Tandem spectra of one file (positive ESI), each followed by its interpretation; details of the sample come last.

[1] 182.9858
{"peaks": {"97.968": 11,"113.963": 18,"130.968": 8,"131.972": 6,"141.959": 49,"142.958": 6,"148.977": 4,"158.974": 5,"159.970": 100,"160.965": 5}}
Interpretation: Reads as inorganic or metal-containing ion. Retention time: 0.3 min.

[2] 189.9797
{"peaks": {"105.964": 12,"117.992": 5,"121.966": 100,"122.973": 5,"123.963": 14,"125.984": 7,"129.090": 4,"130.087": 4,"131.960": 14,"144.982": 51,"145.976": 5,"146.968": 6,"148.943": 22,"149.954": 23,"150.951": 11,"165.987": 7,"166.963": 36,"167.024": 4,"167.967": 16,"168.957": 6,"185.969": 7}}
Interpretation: Reads as inorganic or metal-containing ion. Retention time: 0.6 min.

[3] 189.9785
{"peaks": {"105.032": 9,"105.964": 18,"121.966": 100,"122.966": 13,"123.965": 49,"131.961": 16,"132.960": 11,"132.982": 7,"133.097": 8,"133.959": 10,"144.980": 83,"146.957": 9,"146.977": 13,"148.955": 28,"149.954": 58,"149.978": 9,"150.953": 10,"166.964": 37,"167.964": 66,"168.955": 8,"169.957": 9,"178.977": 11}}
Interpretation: Reads as inorganic or metal-containing ion. Retention time: 0.4 min.

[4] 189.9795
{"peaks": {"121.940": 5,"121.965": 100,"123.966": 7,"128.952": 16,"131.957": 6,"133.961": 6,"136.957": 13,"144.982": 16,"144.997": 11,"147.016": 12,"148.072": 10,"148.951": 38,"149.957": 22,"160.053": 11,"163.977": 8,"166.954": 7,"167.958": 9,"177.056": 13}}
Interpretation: Reads as inorganic or metal-containing ion. A better scan would help confirm this. Retention time: 0.5 min.

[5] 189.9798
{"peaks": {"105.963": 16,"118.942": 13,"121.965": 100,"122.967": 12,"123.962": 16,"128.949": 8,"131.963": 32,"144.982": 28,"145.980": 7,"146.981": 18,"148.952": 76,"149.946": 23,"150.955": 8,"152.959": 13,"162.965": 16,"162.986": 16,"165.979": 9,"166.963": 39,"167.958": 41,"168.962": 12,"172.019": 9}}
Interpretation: Reads as inorganic or metal-containing ion. Retention time: 0.4 min.

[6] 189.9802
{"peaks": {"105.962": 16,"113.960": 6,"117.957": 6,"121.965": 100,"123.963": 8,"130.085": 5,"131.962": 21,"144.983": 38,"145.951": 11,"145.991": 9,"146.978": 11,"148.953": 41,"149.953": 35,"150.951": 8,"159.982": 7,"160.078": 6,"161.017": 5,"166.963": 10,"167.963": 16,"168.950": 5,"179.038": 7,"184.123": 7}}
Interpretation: Reads as inorganic or metal-containing ion. Retention time: 0.5 min.

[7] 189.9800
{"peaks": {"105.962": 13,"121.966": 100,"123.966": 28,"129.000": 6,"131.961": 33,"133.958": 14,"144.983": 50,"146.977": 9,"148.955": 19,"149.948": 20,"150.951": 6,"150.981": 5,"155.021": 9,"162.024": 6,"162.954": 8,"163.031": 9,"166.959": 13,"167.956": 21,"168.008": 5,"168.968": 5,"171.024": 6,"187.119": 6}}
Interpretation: Reads as inorganic or metal-containing ion. A better scan would help confirm this. Retention time: 0.5 min.

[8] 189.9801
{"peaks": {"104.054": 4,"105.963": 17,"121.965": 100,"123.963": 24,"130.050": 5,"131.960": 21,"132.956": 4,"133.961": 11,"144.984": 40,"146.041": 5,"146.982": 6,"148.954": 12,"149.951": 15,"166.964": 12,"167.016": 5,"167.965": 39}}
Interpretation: Reads as inorganic or metal-containing ion. Retention time: 0.3 min.

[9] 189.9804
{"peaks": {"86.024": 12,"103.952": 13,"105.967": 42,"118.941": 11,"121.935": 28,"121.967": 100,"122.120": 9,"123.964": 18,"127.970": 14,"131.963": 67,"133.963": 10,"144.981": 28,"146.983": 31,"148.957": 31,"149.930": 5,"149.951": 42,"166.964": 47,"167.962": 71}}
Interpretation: Reads as inorganic or metal-containing ion. Retention time: 0.4 min.

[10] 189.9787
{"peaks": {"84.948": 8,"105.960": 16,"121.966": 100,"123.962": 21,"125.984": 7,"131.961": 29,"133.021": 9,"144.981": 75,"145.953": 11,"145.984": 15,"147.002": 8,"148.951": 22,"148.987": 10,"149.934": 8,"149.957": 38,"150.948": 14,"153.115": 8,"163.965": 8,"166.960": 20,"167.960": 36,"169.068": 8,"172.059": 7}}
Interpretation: Reads as inorganic or metal-containing ion. Retention time: 0.4 min.

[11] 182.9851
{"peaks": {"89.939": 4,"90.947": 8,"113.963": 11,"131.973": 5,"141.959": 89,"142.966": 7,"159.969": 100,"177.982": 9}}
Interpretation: Reads as inorganic or metal-containing ion. Retention time: 0.4 min.

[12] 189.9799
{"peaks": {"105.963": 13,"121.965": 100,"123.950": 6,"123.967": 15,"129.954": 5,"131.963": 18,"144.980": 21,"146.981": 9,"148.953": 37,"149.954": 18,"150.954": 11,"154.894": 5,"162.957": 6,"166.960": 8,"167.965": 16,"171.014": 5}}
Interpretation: Reads as inorganic or metal-containing ion. Retention time: 0.6 min.

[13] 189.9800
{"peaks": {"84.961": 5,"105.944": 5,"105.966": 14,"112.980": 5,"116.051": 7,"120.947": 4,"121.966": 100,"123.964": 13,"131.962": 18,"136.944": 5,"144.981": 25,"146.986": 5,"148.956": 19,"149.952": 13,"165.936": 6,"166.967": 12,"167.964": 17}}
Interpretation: Reads as inorganic or metal-containing ion. Retention time: 0.5 min.

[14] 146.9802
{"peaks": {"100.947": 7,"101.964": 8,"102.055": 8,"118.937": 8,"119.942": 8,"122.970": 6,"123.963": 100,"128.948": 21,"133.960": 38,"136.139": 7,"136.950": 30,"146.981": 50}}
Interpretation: Reads as inorganic or metal-containing ion. Retention time: 0.6 min.

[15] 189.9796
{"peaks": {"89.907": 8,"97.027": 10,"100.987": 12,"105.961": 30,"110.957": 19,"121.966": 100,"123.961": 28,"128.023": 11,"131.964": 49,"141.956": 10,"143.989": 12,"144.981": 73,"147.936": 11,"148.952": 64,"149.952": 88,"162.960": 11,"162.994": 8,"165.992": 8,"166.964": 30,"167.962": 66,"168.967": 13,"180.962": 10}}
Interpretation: Reads as inorganic or metal-containing ion. Retention time: 0.4 min.

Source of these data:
Organism or sample type: Citrus sinensis
Instrument: maXis 4G
Preparation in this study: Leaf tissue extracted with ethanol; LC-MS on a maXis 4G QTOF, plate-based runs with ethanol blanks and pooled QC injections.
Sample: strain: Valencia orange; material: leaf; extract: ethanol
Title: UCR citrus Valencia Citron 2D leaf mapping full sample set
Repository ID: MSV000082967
